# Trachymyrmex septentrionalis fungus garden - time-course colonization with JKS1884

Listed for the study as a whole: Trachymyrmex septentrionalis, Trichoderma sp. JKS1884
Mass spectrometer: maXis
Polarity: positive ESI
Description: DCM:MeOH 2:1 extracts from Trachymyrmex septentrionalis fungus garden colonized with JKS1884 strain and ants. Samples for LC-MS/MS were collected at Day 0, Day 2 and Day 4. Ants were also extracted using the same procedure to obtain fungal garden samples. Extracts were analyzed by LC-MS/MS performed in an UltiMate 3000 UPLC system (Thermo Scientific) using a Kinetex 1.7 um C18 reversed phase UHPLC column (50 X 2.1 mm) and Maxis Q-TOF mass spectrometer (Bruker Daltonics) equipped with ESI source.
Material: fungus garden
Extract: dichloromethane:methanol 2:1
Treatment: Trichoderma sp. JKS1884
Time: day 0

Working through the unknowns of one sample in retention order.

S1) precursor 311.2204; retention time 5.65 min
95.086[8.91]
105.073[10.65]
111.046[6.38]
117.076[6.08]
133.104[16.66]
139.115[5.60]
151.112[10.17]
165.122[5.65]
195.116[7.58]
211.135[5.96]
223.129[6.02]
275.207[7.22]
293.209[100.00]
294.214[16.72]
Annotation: C18H31O4+; most likely C18H30O4 as [M+H]+. No structure assigned.

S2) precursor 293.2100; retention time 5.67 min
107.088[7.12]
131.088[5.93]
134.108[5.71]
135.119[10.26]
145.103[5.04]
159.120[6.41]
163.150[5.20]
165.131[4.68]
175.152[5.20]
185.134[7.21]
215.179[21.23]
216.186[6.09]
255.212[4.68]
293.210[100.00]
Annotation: No annotation.

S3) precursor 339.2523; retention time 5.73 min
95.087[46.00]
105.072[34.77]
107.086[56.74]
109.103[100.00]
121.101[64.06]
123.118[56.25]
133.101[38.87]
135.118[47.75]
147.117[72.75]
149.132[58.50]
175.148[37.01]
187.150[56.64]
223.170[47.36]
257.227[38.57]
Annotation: C20H35O4+; most likely C20H34O4 as [M+H]+. No structure assigned.
Annotated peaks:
m/z 95.087 C7H11+
m/z 107.086 C8H11+
m/z 121.101 C9H13+
m/z 123.118 C9H15+
m/z 135.118 C10H15+
m/z 147.117 C11H15+ (C9H20O4 lost)
m/z 149.132 C11H17+ (C9H18O4 lost)
m/z 175.148 C13H19+ (C7H16O4 lost)
m/z 223.170 C14H23O2+ (C6H12O2 lost)
m/z 257.227 C19H29+ (CH6O4 lost)
Structure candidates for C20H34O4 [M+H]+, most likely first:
0.08 CC(CCC1C(C)CCC2C(C)(C(=O)O)CCCC12C)CC(=O)O (in silico)
0.03 C=C1CCC2C(C)(C(=O)O)CCCC2(C)C1CCC(CO)CCO
0.89 something else

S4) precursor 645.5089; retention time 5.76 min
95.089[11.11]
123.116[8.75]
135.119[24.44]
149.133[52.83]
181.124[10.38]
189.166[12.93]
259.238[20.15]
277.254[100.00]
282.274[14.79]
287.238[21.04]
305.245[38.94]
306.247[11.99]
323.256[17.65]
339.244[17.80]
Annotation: Tentative composition C40H69O6+. Another ion of the same compound would help confirm this.
Annotated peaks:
m/z 149.133 C11H17+
m/z 181.124 C11H17O2+
m/z 277.254 C19H33O+
m/z 287.238 C20H31O+

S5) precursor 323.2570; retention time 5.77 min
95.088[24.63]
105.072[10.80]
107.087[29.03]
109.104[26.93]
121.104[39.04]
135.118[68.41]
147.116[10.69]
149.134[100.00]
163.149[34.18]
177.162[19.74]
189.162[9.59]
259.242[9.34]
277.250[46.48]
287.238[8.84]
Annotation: Composition C20H35O3+; not identified further. This scan alone may not settle the call.

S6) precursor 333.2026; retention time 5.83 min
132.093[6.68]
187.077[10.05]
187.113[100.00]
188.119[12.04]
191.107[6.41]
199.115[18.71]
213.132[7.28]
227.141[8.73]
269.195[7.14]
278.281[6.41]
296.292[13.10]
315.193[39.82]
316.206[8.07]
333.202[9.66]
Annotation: Composition C18H30NaO4+; not identified further. Another ion of the same compound would help confirm this. Some main peaks are unassigned, so the spectrum may be mixed.

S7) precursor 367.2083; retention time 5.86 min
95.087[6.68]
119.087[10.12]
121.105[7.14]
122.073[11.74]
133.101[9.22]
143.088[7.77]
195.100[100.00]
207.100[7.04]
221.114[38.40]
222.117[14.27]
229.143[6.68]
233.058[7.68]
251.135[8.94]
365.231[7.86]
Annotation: Tentative composition C18H32NaO6+.
Annotated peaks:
m/z 95.087 C7H11+
m/z 119.087 C9H11+
m/z 122.073 C8H10O+•
m/z 133.101 C10H13+
m/z 195.100 C9H16NaO3+ (C9H16O3 lost)
m/z 207.100 C10H16NaO3+ (C8H16O3 lost)
m/z 229.143 C10H22NaO4+ (C8H10O2 lost)

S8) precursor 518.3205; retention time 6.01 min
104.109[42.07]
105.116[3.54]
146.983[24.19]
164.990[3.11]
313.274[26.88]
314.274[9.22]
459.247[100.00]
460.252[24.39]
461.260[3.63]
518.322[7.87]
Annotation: Composition C24H50NNaO7P+; not identified further. This scan alone may not settle the call.
